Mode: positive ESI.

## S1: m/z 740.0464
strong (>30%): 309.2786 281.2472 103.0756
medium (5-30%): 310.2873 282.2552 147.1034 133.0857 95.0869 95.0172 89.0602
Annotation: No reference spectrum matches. Formula: undetermined. Low-mass fragments fit 95.0869 C7H11+, 89.0602 C4H9O2+. RT = 10.7 min

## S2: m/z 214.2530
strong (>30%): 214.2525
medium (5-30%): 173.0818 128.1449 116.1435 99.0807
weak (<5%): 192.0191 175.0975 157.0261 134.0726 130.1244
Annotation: Best ion formula, uncertain: C14H32N+. This scan alone may not settle the call. RT = 10.8 min

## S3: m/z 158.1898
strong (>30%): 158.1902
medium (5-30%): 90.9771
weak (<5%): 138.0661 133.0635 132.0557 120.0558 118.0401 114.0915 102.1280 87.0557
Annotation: Reads as inorganic or metal-containing ion. This scan alone may not settle the call. RT = 10.8 min

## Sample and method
Organism: Homo sapiens
Acquired on: Q Exactive
Preparation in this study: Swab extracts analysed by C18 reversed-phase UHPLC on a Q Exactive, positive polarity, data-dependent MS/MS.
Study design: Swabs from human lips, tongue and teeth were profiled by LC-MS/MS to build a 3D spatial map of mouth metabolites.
Method: C18 RP-UHPLC, Q Exactive, positive mode
Material: mouth swab
Title: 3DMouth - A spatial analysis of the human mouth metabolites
